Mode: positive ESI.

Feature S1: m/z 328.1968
strong (>30%): 89.0599 [C4H9O2+] 117.0548 [C5H9O3+]
medium (5-30%): 133.0861 [C6H13O3+] 161.0815 [C7H13O4+] 177.1121 [C8H17O4+] 293.1026 293.1389 311.1743
weak (<5%): 87.0443 103.0393 131.0704 175.1122 184.1332 187.0759 202.1440 203.1073 205.0868 219.1017 223.1177 229.1226 247.0966 247.1343 250.1085 264.1245 265.1055 267.1442 275.0921 275.1283 278.1033 292.1202 292.2276 296.1143 310.1300 310.2369 311.1176 311.2077
Interpretation: [M+NH4]+ of C13H26O8; a weak lead is COC(=O)COCCOCCOCCOCCOCCO or something close to it. Elutes at 235 s.
Structure candidates for C13H26O8 [M+NH4]+, most likely first: COC(=O)COCCOCCOCCOCCOCCO, p=24%; not listed, p=76%

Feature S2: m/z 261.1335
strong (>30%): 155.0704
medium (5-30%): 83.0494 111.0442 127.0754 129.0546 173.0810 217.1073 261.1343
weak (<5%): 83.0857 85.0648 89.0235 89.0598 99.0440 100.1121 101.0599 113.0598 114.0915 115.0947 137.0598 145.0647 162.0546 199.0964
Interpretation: Likely magnesium adduct ion: MgC12H19N3O2+. Elutes at 233 s.

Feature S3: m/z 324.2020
strong (>30%): 173.0811 [C8H13O4+] 261.1338 [C12H21O6+ loss of C2H9NO]
medium (5-30%): 89.0598 [C4H9O2+] 111.0442 [C6H7O2+] 133.0859 [C6H13O3+] 151.0966 [C6H15O4+] 155.0705 [C8H11O3+] 279.1443 [C12H23O7+ loss of C2H7N] 288.1243 306.0979 306.1355 307.1241
weak (<5%): 83.0494 87.0444 99.0442 [C5H7O2+] 110.0599 113.0594 136.0761 180.1387 [C11H18NO+] 217.1071 218.1181 232.0974 234.1128 243.1042 246.1129 260.0935 260.1289 264.1241 278.1043 278.1407 288.0903 289.1096 292.1194 306.1710 306.2077 307.1586
Interpretation: [M+NH4]+ of C14H26O7; a weak lead is 6-[2-[2-(2-ethoxyethoxy)ethoxy]ethoxy]-6-oxohexanoic acid, CCOCCOCCOCCOC(=O)CCCCC(=O)O or something close to it. Elutes at 242 s.

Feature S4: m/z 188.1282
strong (>30%): 107.0856 [C8H11+ loss of CH7NO3] 125.0962 [C8H13O+ loss of CH5NO2] 170.1177 [C9H16NO2+ loss of H2O]
medium (5-30%): 79.0545 [C6H7+] 83.0857 [C6H11+] 97.1013 [C7H13+ loss of C2H5NO3] 124.1122 [C8H14N+ loss of CH2O2 + H2O] 135.0804 [C9H11O+ loss of 2 H2O + NH3] 142.1227 [C8H16NO+ loss of CH2O2] 152.1071 [C9H14NO+ loss of 2 H2O] 153.0911 [C9H13O2+ loss of H2O + NH3]
weak (<5%): 81.0701 86.0602 93.0700 [C7H9+ loss of C2H9NO3] 100.1121 109.1013 111.0805 117.0699 171.1016 [C9H15O3+ loss of NH3] 188.1285 [C9H18NO3+ precursor]
Interpretation: [M+H]+ of C9H17NO3; best candidate, uncertain: 9-amino-9-oxononanoic acid, NC(=O)CCCCCCCC(=O)O. Elutes at 249 s.
Structure candidates for C9H17NO3 [M+H]+, most likely first: 9-amino-9-oxononanoic acid, NC(=O)CCCCCCCC(=O)O, p=53%; 8-amino-7-oxononanoic acid, CC(N)C(=O)CCCCCC(=O)O, p=7%; 8-amino-2-methyl-8-oxooctanoic acid, CC(CCCCCC(N)=O)C(=O)O, p=5%; not listed, p=35%

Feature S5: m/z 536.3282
strong (>30%): 87.0442 [C4H7O2+] 89.0599 [C4H9O2+]
medium (5-30%): 95.0494 [C6H7O+] 113.0599 [C6H9O2+] 131.0704 [C6H11O3+] 133.0861 [C6H13O3+] 157.0859 [C8H13O3+] 177.1124 [C8H17O4+] 184.1699 [C11H22NO+]
weak (<5%): 93.0697 97.0649 99.0442 101.0590 107.0855 111.0445 115.0391 117.0911 123.0810 125.8320 139.0754 165.0543 175.0965 [C8H15O4+] 201.1120 219.1219 221.1380 239.1481 245.1386 270.2079 327.2004 343.6776 423.1391 427.1312 483.2824 500.1623 501.1785 518.2102
Interpretation: Ion C22H50NO13+, likely [M+NH4]+ of C22H46O13; structure open. Elutes at 246 s.

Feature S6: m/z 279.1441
strong (>30%): 155.0704 173.0811 [C8H13O4+] 261.1338 [C12H21O6+ loss of H2O]
medium (5-30%): 83.0493 [C5H7O+] 89.0599 [C4H9O2+] 101.0598 [C5H9O2+] 111.0442 [C6H7O2+] 129.0547 [C6H9O3+] 151.0966 [C6H15O4+]
weak (<5%): 85.0650 86.0966 87.0444 113.0599 127.0754 133.0860 137.0600 149.0237 217.1068 [C10H17O5+ loss of C2H6O2] 262.1086
Interpretation: [M+H]+ of C12H22O7; a weak lead is O=C(CCCCC(=O)OCCOCCO)OCCO or something close to it. Elutes at 242 s.
Structure candidates for C12H22O7 [M+H]+, most likely first: O=C(CCCCC(=O)OCCOCCO)OCCO, p=27%; 6-[2-[2-(2-hydroxyethoxy)ethoxy]ethoxy]-6-oxohexanoic acid, O=C(O)CCCCC(=O)OCCOCCOCCO, p=3%; not listed, p=70%

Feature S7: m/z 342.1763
strong (>30%): 117.0548 [C5H9O3+]
medium (5-30%): 89.0599 [C4H9O2+] 103.0391 [C4H7O3+] 103.0755 [C5H11O2+] 127.0755 [C7H11O2+] 133.0860 [C6H13O3+] 161.0813 [C7H13O4+] 307.1186
weak (<5%): 87.0442 [C4H7O2+] 99.0437 115.0754 116.0711 147.0654 147.1017 151.0966 157.0864 201.0912 215.1074 219.1231 221.1009 233.1172 243.1019 243.1389 256.1907 261.1128 263.1506 265.1295 267.1444 [C11H23O7+ loss of C2H5NO2] 279.1229 289.1078 289.1440 307.0821 307.1820 324.1126 324.1405 325.1305
Interpretation: [M+NH4]+ of C13H24O9; a weak lead is COC(=O)COCCOCCOCCOCCOCC(=O)O or something close to it. Elutes at 239 s.
Structure candidates for C13H24O9 [M+NH4]+, most likely first: COC(=O)COCCOCCOCCOCCOCC(=O)O, p=24%; not listed, p=76%

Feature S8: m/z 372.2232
strong (>30%): 117.0546 [C5H9O3+]
medium (5-30%): 89.0598 [C4H9O2+ from *CCOCCO] 133.0859 [C6H13O3+ from *CCOCCOCCO] 161.0809 [C7H13O4+] 355.1964 [C15H31O9+ loss of NH3]
weak (<5%): 87.0442 103.0390 131.0703 177.1122 [C8H17O4+ from *CCOCCOCCOCCO] 249.1333 267.1438
Interpretation: Likely COC(=O)COCCOCCOCCOCCOCCOCCO (C15H30O9, [M+NH4]+). Elutes at 249 s.
Structure candidates for C15H30O9 [M+NH4]+, most likely first: COC(=O)COCCOCCOCCOCCOCCOCCO, p=73%; O=C(O)CCOCCOCCOCCOCCOCCOCCO, p=5%; not listed, p=22%

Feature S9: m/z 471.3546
strong (>30%): 471.3546 [C24H47N4O5+ precursor]
medium (5-30%): 100.1121 [C6H14N+] 182.1541 [C11H20NO+] 209.1651 [C12H21N2O+] 210.1490 [C12H20NO2+] 453.3433 [C24H45N4O4+ loss of H2O]
weak (<5%): 83.0857 [C6H11+] 100.0759 111.0442 [C6H7O2+] 114.0915 117.1386 [C6H17N2+] 127.0866 128.0707 [C6H10NO2+] 139.0866 140.0708 192.1378 226.1917 [C12H24N3O+] 227.1757 [C12H23N2O2+] 228.1597 [C12H22NO3+] 245.1862 [C12H25N2O3+] 326.2803 [C18H36N3O2+] 336.2283 337.2123 343.3067 [C18H39N4O2+] 355.2225 358.2712 435.3324 [C24H43N4O3+ loss of 2 H2O]
Interpretation: [M+H]+ of C24H46N4O5; a weak lead is NCCCCCCNC(=O)CCCCC(=O)NCCCCCCNC(=O)CCCCC(=O)O or something close to it. Elutes at 235 s.
Structure candidates for C24H46N4O5 [M+H]+, most likely first: NCCCCCCNC(=O)CCCCC(=O)NCCCCCCNC(=O)CCCCC(=O)O, p=40%; not listed, p=60%

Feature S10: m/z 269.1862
strong (>30%): 100.1122 [C6H14N+] 142.1228 [C8H16NO+]
medium (5-30%): 83.0858 [C6H11+] 87.0442 [C4H7O2+] 121.1014 [C9H13+] 163.0759 182.1544 [C11H20NO+ loss of C3H5NO2] 191.1069 [C12H15O2+ loss of C2H10N2O] 205.0863 205.1218 [C13H17O2+ loss of CH8N2O] 210.1492 [C12H20NO2+ loss of C2H5NO] 228.1599 [C12H22NO3+ loss of C2H3N] 251.0903 252.1235 269.1865 [C14H25N2O3+ precursor]
weak (<5%): 93.0701 [C7H9+] 105.0700 [C8H9+] 107.0858 109.0651 111.0442 119.0860 123.0808 [C8H11O+] 127.0754 133.1014 135.0806 [C9H11O+] 147.0813 149.0967 151.0759 159.0812 177.0916 [C11H13O2+ loss of C3H12N2O] 191.0711 209.0811 223.0962 224.1285 [C12H18NO3+ loss of C2H7N] 233.0810 233.1185
Interpretation: Ion formula probably C14H25N2O3+. A better scan would help confirm this. Elutes at 238 s.

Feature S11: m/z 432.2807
strong (>30%): 89.0599 [C4H9O2+ from *CCOCCO] 133.0861 [C6H13O3+ from *CCOCCOCCO]
medium (5-30%): 87.0443 [C4H7O2+] 177.1124 [C8H17O4+ from *CCOCCOCCOCCO] 415.2543 [C18H39O10+ loss of NH3]
weak (<5%): 131.0705 221.1384 283.1758 309.1902 327.2015 371.2283
Interpretation: Likely Nonaethylene glycol, OCCOCCOCCOCCOCCOCCOCCOCCOCCO (C18H38O10, [M+NH4]+). Elutes at 234 s.
Structure candidates for C18H38O10 [M+NH4]+, most likely first: Nonaethylene glycol, OCCOCCOCCOCCOCCOCCOCCOCCOCCO, p=88%; not listed, p=12%

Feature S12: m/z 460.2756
strong (>30%): 99.0442 [C5H7O2+]
medium (5-30%): 89.0599 [C4H9O2+] 117.0548 [C5H9O3+] 133.0861 [C6H13O3+] 161.0811 [C7H13O4+] 327.2016 [C14H31O8+]
weak (<5%): 87.0442 103.0391 177.1124 [C8H17O4+] 205.1077 215.1069 239.1497 249.1344 273.1134 283.1757 315.1243 333.1341 343.1189 347.1127 361.1293 379.1021 379.1427 389.1233 407.1330 425.1471 443.1586 443.2486 [C19H39O11+ loss of NH3]
Interpretation: Ion C19H42NO11+, likely [M+NH4]+ of C19H38O11; structure open. Elutes at 250 s.
Structure candidates for C19H38O11 [M+NH4]+, most likely first: O=C(O)CCOCCOCCOCCOCCOCCOCCOCCOCCO, p=30%; O=C(CCOCCOCCOCCOCCOCCOCCOCCO)OCCO (in silico), p=8%; not listed, p=62%

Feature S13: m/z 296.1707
strong (>30%): 115.0755 [C6H11O2+] 155.0704 [C8H11O3+] 173.0811 217.1073 [C10H17O5+ loss of C2H9NO2] 261.1337 [C12H21O6+ loss of H2O + NH3]
medium (5-30%): 89.0598 [C4H9O2+] 101.0598 [C5H9O2+] 103.0391 [C4H7O3+] 111.0443 [C6H7O2+] 129.0547 [C6H9O3+] 236.1648 278.1404
weak (<5%): 83.0493 [C5H7O+] 85.0651 87.0443 [C4H7O2+] 99.0441 103.0756 113.0598 127.0754 131.0706 133.0860 147.0650 163.0967 165.0762 199.0965 204.1026 209.1027 232.0972 236.0929 246.1136 250.1077 251.1397 264.0876 264.1245 278.1043 279.1449
Interpretation: The ion is C12H26NO7+. Elutes at 234 s.

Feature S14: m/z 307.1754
strong (>30%): 127.0755 [C7H11O2+] 248.1284
medium (5-30%): 83.0494 [C5H7O+] 188.0708 220.0975 233.1292 244.1548 275.1390 289.1152 289.1524
weak (<5%): 81.0701 87.0442 89.0598 105.0698 107.0856 111.0443 111.0803 121.1016 131.0858 136.0757 157.1014 159.0804 162.0912 170.1177 171.1169 173.1323 175.1120 201.0901 205.0979 215.1067 247.1061 261.1215 275.1024 289.0739 290.1041 290.1395
Interpretation: Ion formula probably C14H27O7+. This ion alone may not settle the call. Elutes at 241 s.

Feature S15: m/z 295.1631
strong (>30%): 295.1636 [C13H24N2NaO4+ precursor]
medium (5-30%): 84.0810 [C5H10N+] 99.0443 [C5H7O2+] 124.0759 [C7H10NO+] 126.0914 [C7H12NO+] 154.0863 [C8H12NO2+] 249.1602 263.1076 277.1552
weak (<5%): 81.0701 [C6H9+] 85.0650 [C5H9O+] 87.0443 [C4H7O2+] 89.0598 [C4H9O2+] 99.0807 [C6H11O+] 103.0392 [C4H7O3+] 107.0859 [C8H11+] 110.0602 [C6H8NO+] 112.0755 [C6H10NO+] 117.0548 [C5H9O3+] 138.0549 [C7H8NO2+] 140.1075 [C8H14NO+] 145.1015 [C11H13+] 157.0862 [C8H13O3+] 161.0959 [C11H13O+] 171.1171 189.0913 [C12H13O2+] 190.1231 [C12H16NO+] 203.1069 [C13H15O2+ loss of H9N2NaO2] 231.1007 232.0968 232.1337 249.1175 263.1398 277.1186 278.1037 278.1395
Interpretation: The ion is C13H24N2NaO4+. This ion alone may not settle the call. Elutes at 239 s.

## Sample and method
Source given for the study: environmental samples
MS platform: Q Exactive
Study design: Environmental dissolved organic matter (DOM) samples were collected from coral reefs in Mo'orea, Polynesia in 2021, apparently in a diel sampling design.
Setting: coral reef
Material: reef water dissolved organic matter
Dataset: Moorea2021 Diel PearlJam Recharge
